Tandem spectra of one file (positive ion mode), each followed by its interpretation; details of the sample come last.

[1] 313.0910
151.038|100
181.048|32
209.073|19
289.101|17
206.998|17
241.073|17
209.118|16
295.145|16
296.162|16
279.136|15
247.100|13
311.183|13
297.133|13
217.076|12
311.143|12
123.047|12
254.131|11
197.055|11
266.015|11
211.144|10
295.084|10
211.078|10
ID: Precursor loses C5H8O4 to 181.048, C6H10O5 to 151.038. Elutes at 3.0 min.

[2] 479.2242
107.049|100 C7H7O+
299.162|46 C19H23O3+
187.111|39 C13H15O+
317.177|37
281.146|33
108.053|25
282.159|19 C19H22O2+•
133.064|17 C9H9O+
435.217|13
407.199|12
97.026|12
137.059|12 C8H9O2+
297.142|12
271.059|11
157.063|11
95.084|11 C7H11+
151.075|10 C9H11O2+
233.085|10
143.106|10 C8H15O2+
198.060|10
357.143|10
476.268|10
ID: C25H35O9+; most likely C25H34O9 as [M+H]+. No structure assigned. A better scan would help confirm this. Elutes at 3.3 min.
Candidates for C25H34O9 [M+H]+, with the chance of each: 0.15 OCC1OC(OC(CCc2ccc(O)cc2)CC(O)CCc2ccc(O)cc2)C(O)C(O)C1O; 0.04 OCC1OC(OC(CCc2ccc(O)cc2)C(O)CCCc2ccc(O)cc2)C(O)C(O)C1O; 0.81 something else

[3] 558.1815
181.050|100 C9H9O4+
199.057|35
182.055|24
343.097|20
399.133|13 C21H21NO7+•
208.108|12 C12H16O3+•
323.150|11 C17H23O6+
435.996|11
123.043|11 C7H7O2+
389.137|10
363.140|10
528.637|9
183.059|9
256.091|9
502.032|9
251.140|8
233.118|8 C14H17O3+
344.154|8 C12H26NO10+
361.168|8
167.067|7
271.150|7 C21H19+
267.163|7
ID: C24H32NO14+; most likely C24H28O14 as [M+NH4]+. No structure assigned. Elutes at 2.9 min.
Candidates for C24H28O14 [M+NH4]+, with the chance of each: 0.30 COc1cc(C(=O)OCC2OC(OC(=O)c3cc(OC)c(O)c(OC)c3)C(O)C(O)C2O)cc(OC)c1O; 0.30 COc1cc(C(=O)OCC2OC(Oc3c(OC)cc(C(=O)O)cc3OC)C(O)C(O)C2O)cc(OC)c1O; 0.40 something else

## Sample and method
Sample origin: Homo sapiens
Acquired on: maXis
Preparation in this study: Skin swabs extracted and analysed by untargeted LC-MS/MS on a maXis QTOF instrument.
Clinical group: psoriasis
Material: skin swab
Title: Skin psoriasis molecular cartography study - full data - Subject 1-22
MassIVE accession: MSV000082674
